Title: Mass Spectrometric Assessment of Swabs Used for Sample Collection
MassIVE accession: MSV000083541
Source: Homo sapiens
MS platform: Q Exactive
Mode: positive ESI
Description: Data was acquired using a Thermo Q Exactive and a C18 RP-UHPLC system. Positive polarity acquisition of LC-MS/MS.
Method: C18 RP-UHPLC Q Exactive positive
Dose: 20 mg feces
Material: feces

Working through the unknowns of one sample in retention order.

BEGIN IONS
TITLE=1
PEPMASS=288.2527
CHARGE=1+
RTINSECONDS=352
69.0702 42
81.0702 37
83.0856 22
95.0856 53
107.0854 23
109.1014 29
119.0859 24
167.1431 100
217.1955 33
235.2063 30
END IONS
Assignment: Ion C16H34NO3+, likely [M+NH4]+ of C16H30O3; structure open. (p = 0.92).
Annotated peaks: 69.0702 = C5H9+; 81.0702 = C6H9+; 83.0856 = C6H11+; 95.0856 = C7H11+; 107.0854 = C8H11+; 109.1014 = C8H13+; 119.0859 = C9H11+; 217.1955 = C16H25+ (loss of H9NO3); 235.2063 = C16H27O+ (loss of 2 H2O + NH3)

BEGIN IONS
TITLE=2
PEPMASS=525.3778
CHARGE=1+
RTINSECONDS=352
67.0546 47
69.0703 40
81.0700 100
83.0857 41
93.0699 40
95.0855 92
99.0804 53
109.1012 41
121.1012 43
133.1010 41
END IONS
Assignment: Best ion formula, uncertain: C30H53O7+. (p = 0.74).
Chance of each structure for C30H52O7 [M+H]+: Cubensic acid, CCC(C)CC(C=C(C)C(O)C(C)C=CC(O)C(C)C=CC(O)C(C)C=C(C)C(O)C(C)C(=O)O)CO (10%); other (90%)
Annotated peaks: 67.0546 = C5H7+; 69.0703 = C5H9+; 81.0700 = C6H9+; 83.0857 = C6H11+; 93.0699 = C7H9+; 95.0855 = C7H11+; 99.0804 = C6H11O+; 109.1012 = C8H13+; 121.1012 = C9H13+; 133.1010 = C10H13+

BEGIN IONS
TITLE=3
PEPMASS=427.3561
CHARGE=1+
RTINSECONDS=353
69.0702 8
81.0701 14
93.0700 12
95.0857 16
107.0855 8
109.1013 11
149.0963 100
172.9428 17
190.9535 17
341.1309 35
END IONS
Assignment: Best ion formula, uncertain: C29H47O2+. (p = 0.59).
Chance of each structure for C29H46O2 [M+H]+: Cholesta-3,5-dien-3-ol acetate, CC(=O)OC1=CC2=CCC3C(CCC4(C)C(C(C)CCCC(C)C)CCC34)C2(C)CC1 (14%); CC(C)=CCCC(C)C1CCC2C3=C(CCC21C)C1(C)CCC(O)C(C)(C=O)C1CC3 (4%); other (82%)
Annotated peaks: 69.0702 = C5H9+; 81.0701 = C6H9+; 93.0700 = C7H9+; 95.0857 = C7H11+; 107.0855 = C8H11+; 109.1013 = C8H13+; 149.0963 = C10H13O+

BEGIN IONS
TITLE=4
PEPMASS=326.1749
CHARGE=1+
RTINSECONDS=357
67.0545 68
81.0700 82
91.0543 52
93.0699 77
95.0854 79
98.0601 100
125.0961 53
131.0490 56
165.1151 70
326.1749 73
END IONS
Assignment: Best ion formula, uncertain: C20H24NO3+. (p = 0.80).
Annotated peaks: 67.0545 = C5H7+; 81.0700 = C6H9+; 91.0543 = C7H7+; 93.0699 = C7H9+; 95.0854 = C7H11+; 98.0601 = C5H8NO+; 125.0961 = C8H13O+; 131.0490 = C9H7O+; 165.1151 = C10H15NO+•; 326.1749 = precursor

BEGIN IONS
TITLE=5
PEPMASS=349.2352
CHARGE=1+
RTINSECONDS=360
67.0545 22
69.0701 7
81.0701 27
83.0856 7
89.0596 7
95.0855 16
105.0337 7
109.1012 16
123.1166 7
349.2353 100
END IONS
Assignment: Ion C19H34NaO4+, likely [M+Na]+ of C19H34O4; structure open. (p = 0.71).
Annotated peaks: 67.0545 = C5H7+; 69.0701 = C5H9+; 81.0701 = C6H9+; 83.0856 = C6H11+; 95.0855 = C7H11+; 105.0337 = C7H5O+; 109.1012 = C8H13+; 123.1166 = C9H15+; 349.2353 = precursor

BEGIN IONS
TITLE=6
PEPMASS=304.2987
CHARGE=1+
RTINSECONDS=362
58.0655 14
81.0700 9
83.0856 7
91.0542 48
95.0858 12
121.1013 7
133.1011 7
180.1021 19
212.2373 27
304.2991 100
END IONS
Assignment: Best ion formula, uncertain: C21H38N+. A better scan would help confirm this. (p = 0.75).
Chance of each structure for C21H38N [M]+: Benzododecinium, CCCCCCCCCCCC[N+](C)(C)Cc1ccccc1 (37%); Cetylpyridinium, CCCCCCCCCCCCCCCC[n+]1ccccc1 (7%); other (56%)
Annotated peaks: 58.0655 = C3H8N+; 81.0700 = C6H9+; 83.0856 = C6H11+; 91.0542 = C7H7+; 95.0858 = C7H11+; 121.1013 = C9H13+; 133.1011 = C10H13+; 212.2373 = C14H30N+ (loss of C7H8); 304.2991 = precursor

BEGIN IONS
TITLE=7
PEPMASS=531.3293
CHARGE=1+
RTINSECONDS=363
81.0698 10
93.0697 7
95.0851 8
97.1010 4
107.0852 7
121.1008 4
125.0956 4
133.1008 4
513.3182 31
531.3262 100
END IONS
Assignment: Best ion formula, uncertain: C29H48NaO7+. (p = 0.61).
Annotated peaks: 81.0698 = C6H9+; 93.0697 = C7H9+; 95.0851 = C7H11+; 97.1010 = C7H13+; 107.0852 = C8H11+; 121.1008 = C9H13+; 125.0956 = C8H13O+; 133.1008 = C10H13+; 513.3182 = C29H46NaO6+ (loss of H2O); 531.3262 = precursor

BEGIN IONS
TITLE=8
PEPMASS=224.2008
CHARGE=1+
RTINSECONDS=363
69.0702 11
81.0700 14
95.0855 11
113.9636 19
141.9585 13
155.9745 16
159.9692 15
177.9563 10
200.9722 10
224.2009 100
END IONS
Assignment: The ion is C14H26NO+.
